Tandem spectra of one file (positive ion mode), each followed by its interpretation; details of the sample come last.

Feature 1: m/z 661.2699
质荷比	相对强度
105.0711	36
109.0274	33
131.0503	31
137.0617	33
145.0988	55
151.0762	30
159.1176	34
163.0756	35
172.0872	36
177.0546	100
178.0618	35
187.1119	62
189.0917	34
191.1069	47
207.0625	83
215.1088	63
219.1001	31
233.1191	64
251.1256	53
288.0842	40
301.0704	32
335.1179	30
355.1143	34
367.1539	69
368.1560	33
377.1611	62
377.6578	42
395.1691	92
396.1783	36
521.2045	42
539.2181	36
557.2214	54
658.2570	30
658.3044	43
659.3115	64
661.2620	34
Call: The ion is C30H45O16+. A better scan would help confirm this. Retention 217 s.

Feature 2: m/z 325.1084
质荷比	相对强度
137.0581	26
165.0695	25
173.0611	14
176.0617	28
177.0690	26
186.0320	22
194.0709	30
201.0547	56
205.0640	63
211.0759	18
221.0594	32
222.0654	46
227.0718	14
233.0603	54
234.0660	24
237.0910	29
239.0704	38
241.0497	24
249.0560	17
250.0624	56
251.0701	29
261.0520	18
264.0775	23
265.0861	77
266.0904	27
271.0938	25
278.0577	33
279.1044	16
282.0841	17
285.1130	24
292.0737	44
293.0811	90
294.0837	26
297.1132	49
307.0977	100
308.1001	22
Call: Neutral losses: H2O to 307.0977, CO to 297.1132, CH4O to 293.0811, C2H4O2 to 265.0861. Formula: undetermined. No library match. Retention 209 s.

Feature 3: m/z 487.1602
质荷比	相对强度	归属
109.0281	4
137.0606	4	C8H9O2+
145.0289	25	C9H5O2+
159.1190	4
162.0524	6
177.0552	69	C10H9O3+
194.0719	5
201.0540	6	C12H9O3+
201.1638	9	C15H21+
219.1734	7
221.0623	5
222.0637	6
227.0599	7
229.0495	5	C13H9O4+
229.0861	11	C14H13O3+
231.0503	5	C9H11O7+
233.0618	7
237.1866	6
242.0806	100
243.0880	10
250.0619	5
259.0568	4
259.0959	38	C15H15O4+
260.0989	6
265.0853	8	C17H13O3+
292.0723	4
293.0772	11
307.0962	14	C19H15O4+
308.1003	4
325.1068	58	C19H17O5+
326.1122	11
469.1530	11
470.1670	5
485.1478	4
485.2447	6
487.1605	9	C25H27O10+ (precursor)
Call: The ion is C25H27O10+. A better scan would help confirm this. Confidence 0.93. Retention 212 s.

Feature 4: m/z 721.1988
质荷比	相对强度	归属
119.0495	6	C8H7O+
147.0439	9	C9H7O2+
175.0388	26	C10H7O3+
177.0544	4	C10H9O3+
207.0653	100	C11H11O4+
208.0690	13
Call: Best ion formula, uncertain: C33H37O18+. Confidence 0.67. Retention 213 s.

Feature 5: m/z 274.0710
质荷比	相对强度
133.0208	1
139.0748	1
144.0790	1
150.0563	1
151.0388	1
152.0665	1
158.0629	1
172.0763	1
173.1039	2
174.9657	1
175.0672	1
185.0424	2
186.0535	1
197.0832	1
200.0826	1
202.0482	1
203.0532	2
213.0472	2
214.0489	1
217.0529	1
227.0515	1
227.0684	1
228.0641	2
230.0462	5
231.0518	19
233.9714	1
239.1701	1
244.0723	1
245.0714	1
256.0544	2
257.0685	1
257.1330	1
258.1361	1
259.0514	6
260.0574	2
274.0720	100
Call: The ion is C14H12NO5+. A better scan would help confirm this. Retention 212 s.

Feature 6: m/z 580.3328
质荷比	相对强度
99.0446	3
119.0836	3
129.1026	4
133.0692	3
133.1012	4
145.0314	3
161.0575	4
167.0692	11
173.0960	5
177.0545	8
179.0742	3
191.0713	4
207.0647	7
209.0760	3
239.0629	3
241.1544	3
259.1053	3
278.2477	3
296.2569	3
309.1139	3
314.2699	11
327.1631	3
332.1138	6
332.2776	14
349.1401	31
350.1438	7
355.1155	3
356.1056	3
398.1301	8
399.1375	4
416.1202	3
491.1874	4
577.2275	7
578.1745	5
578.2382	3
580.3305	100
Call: The ion is C27H50NO12+. A better scan would help confirm this. Retention 214 s.

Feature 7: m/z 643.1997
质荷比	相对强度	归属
119.0849	2
137.0576	4	C6H10NaO2+
147.0428	2
163.0415	2
167.0700	2
175.0392	3	C10H7O3+
177.0544	4	C10H9O3+
207.0650	7	C11H11O4+
229.0782	2
230.0874	2
262.0630	2
277.0837	3	C16H14NaO3+
293.0773	2	C16H14NaO4+
305.0819	3
325.1069	2	C19H17O5+
326.1085	2
337.1071	8	C20H17O5+
339.1121	2
355.1224	3	C13H23O11+
369.1328	2
497.1399	4	C24H26NaO10+
517.1644	3
539.1495	4
540.1584	3
555.2730	2
557.1609	51	C26H30NaO12+
558.1630	15
559.1772	3	C26H32NaO12+
625.1854	2
641.2750	4
643.1990	100	C30H36NaO14+ (precursor)
Call: [M+Na]+ of C30H36O14; a weak lead is COc1cc(C2Oc3c(OC)cc(C=CC(=O)OCC4OC(OC(C)(C)C(=O)O)C(O)C(O)C4O)cc3C2CO)ccc1O or something close to it. Likely class: 2-arylbenzofuran flavonoids. Confidence 0.59. Retention 211 s.
Chance of each structure for C30H36O14 [M+Na]+: COc1cc(C2Oc3c(OC)cc(C=CC(=O)OCC4OC(OC(C)(C)C(=O)O)C(O)C(O)C4O)cc3C2CO)ccc1O 0.59; not listed 0.41

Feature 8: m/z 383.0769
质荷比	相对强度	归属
105.0331	100	C7H5O+
106.0362	6
132.0488	10
162.0689	5
175.0367	5
176.0463	3
178.0637	4
190.0621	11	C11H10O3+•
191.0345	4	C10H7O4+
191.0695	5
193.0878	6
194.0106	8
221.0815	52
222.0860	6
281.0730	3
313.1425	9
365.1227	7
381.2093	4
383.0808	11
Call: Best ion formula, uncertain: C20H15O8+. Confidence 0.51. Retention 213 s.

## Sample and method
Source: Citrus sinensis
Acquired on: maXis 4G
Preparation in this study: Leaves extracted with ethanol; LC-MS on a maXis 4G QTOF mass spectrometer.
Extract: ethanol
Method: maXis 4G LC-MS
Material: leaf
Title: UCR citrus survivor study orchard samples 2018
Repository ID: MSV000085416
